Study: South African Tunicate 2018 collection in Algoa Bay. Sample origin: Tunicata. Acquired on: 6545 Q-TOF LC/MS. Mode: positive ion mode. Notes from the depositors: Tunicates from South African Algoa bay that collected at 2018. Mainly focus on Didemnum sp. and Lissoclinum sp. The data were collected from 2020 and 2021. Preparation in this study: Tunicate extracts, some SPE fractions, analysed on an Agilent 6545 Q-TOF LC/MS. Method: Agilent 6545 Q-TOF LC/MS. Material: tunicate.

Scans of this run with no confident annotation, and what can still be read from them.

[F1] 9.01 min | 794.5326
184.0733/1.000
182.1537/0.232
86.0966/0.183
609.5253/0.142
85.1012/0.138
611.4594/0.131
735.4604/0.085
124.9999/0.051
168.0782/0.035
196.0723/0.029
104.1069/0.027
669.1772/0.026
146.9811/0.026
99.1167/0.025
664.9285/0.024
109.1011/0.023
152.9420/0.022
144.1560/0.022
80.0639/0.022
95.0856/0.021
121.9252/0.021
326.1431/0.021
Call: Likely the lipid PC 36:6;O (C44H76NO9P, [M+H]+). Confidence 0.78.
Annotated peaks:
  85.1012 C6H13+
  86.0966 C5H12N+
  124.9999 C2H6O4P+
  182.1537 C11H20NO+
  609.5253 C41H69O3+
  611.4594 C39H64O3P+
  735.4604 C41H68O9P+ (C3H9N lost)

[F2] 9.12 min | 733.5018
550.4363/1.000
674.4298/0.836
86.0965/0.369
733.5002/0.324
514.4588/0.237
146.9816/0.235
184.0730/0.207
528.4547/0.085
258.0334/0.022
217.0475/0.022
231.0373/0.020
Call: Neutral losses: C3H9N to 674.4298. By mass alone: 86.0965 C5H12N+. No confident formula. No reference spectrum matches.

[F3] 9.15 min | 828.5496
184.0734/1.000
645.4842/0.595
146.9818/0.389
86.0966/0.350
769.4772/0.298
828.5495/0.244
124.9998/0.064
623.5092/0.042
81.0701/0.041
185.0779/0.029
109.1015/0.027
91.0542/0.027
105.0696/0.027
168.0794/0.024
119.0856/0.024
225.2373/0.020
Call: Tentative composition C46H80NNaO8P+. Confidence 0.63.
Annotated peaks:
  81.0701 C6H9+
  86.0966 C5H12N+
  146.9818 C2H5NaO4P+
  769.4772 C43H71NaO8P+ (C3H9N lost)
  828.5495 C46H80NNaO8P+ (precursor)

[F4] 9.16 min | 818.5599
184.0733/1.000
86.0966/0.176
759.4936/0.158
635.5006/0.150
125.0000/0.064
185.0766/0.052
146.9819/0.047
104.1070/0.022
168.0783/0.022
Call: Tentative composition C45H80NNaO8P+. The selected precursor is its M+2 isotope peak. Confidence 0.50.

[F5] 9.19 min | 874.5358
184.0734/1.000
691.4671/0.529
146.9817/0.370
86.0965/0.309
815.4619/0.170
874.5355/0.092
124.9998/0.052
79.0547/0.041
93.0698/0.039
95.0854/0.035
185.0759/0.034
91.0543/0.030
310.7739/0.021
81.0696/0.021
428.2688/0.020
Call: Ion formula C50H78NNaO8P+; adduct and structure open. This scan alone may not settle the call. Confidence 0.94.
Annotated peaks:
  79.0547 C6H7+
  86.0965 C5H12N+
  146.9817 C2H5NaO4P+
  815.4619 C47H69NaO8P+ (C3H9N lost)
  874.5355 C50H78NNaO8P+ (precursor)

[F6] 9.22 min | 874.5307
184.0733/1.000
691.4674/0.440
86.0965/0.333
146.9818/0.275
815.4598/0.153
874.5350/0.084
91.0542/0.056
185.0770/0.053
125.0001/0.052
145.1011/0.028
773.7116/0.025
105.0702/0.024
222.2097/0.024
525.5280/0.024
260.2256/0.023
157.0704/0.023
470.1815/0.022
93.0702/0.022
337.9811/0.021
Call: Neutral losses: C3H9N to 815.4598. By mass alone: 91.0542 C7H7+, 86.0965 C5H12N+. No confident formula. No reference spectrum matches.

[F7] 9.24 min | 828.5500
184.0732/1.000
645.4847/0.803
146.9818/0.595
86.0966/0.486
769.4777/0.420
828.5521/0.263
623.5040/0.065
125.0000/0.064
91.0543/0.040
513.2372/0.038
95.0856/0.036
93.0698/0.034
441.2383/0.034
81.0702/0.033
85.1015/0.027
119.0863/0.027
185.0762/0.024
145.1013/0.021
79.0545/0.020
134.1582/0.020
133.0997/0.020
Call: Tentative composition C46H80NNaO8P+. Confidence 0.85.
Annotated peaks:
  86.0966 C5H12N+
  91.0543 C7H7+
  146.9818 C2H5NaO4P+
  769.4777 C43H71NaO8P+ (C3H9N lost)
  828.5521 C46H80NNaO8P+ (precursor)

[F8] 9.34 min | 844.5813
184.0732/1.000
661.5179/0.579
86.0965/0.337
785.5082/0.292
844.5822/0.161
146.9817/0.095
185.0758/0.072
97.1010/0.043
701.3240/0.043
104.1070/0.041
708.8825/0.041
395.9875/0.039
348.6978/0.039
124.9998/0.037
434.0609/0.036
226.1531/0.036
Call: Neutral losses: C3H9N to 785.5082. By mass alone: 86.0965 C5H12N+. No confident formula. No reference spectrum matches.

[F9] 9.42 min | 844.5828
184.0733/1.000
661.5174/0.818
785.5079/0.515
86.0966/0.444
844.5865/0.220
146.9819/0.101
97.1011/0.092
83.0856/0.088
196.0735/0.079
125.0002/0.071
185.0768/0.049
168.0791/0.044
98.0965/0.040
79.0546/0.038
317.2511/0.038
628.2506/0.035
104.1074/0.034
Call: Neutral losses: C3H9N to 785.5079. By mass alone: 97.1011 C7H13+, 86.0966 C5H12N+, 83.0856 C6H11+. No confident formula. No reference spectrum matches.

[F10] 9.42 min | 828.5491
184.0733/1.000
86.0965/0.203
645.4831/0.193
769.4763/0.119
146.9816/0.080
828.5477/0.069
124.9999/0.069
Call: Tentative composition C46H80NNaO8P+. Confidence 0.63.
Annotated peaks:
  86.0965 C5H12N+
  146.9816 C2H5NaO4P+
  769.4763 C43H71NaO8P+ (C3H9N lost)
  828.5477 C46H80NNaO8P+ (precursor)

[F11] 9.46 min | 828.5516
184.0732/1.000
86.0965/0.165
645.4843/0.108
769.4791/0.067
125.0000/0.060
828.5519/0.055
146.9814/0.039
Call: Tentative composition C46H80NNaO8P+. Confidence 0.63.
Annotated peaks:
  86.0965 C5H12N+
  769.4791 C43H71NaO8P+ (C3H9N lost)
  828.5519 C46H80NNaO8P+ (precursor)

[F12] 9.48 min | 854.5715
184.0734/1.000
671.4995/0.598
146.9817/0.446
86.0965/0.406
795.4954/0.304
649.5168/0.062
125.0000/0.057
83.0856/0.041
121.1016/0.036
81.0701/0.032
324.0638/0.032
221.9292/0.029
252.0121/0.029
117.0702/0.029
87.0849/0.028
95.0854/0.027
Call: Ion formula C48H82NNaO8P+; adduct and structure open. This scan alone may not settle the call. Confidence 0.91.
Annotated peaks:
  83.0856 C6H11+
  86.0965 C5H12N+
  146.9817 C2H5NaO4P+
  795.4954 C45H73NaO8P+ (C3H9N lost)

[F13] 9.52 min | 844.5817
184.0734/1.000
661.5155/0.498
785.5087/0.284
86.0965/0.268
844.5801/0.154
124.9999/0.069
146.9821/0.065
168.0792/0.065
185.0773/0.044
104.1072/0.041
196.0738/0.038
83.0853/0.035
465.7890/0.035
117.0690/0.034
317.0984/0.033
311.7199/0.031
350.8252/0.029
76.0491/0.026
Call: Neutral losses: C3H9N to 785.5087. By mass alone: 86.0965 C5H12N+. No confident formula. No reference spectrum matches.

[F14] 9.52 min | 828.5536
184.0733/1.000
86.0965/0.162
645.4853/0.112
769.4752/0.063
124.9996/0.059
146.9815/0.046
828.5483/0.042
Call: Tentative composition C46H80NNaO8P+. Class: Glycerophospholipids. Confidence 0.63.
Annotated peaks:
  86.0965 C5H12N+
  146.9815 C2H5NaO4P+
  769.4752 C43H71NaO8P+ (C3H9N lost)
  828.5483 C46H80NNaO8P+ (precursor)

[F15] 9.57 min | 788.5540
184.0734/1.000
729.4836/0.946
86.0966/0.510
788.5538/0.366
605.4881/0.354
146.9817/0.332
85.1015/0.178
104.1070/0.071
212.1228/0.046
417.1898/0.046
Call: Tentative composition C44H80NNaO7P+. Class: Glycerophospholipids. Confidence 0.89.
Annotated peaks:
  85.1015 C6H13+
  86.0966 C5H12N+
  104.1070 C5H14NO+
  146.9817 C2H5NaO4P+
  729.4836 C41H71NaO7P+ (C3H9N lost)
  788.5538 C44H80NNaO7P+ (precursor)

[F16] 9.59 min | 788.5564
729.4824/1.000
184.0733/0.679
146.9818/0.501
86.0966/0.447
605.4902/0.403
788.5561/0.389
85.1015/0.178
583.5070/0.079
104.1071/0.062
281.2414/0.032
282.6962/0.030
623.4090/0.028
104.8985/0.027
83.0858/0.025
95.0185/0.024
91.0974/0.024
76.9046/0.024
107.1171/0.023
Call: C44H80NNaO7P+; most likely C44H80NO7P as [M+Na]+. No structure assigned. Confidence 0.89.
Annotated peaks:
  85.1015 C6H13+
  86.0966 C5H12N+
  104.1071 C5H14NO+
  146.9818 C2H5NaO4P+
  729.4824 C41H71NaO7P+ (C3H9N lost)
  788.5561 C44H80NNaO7P+ (precursor)
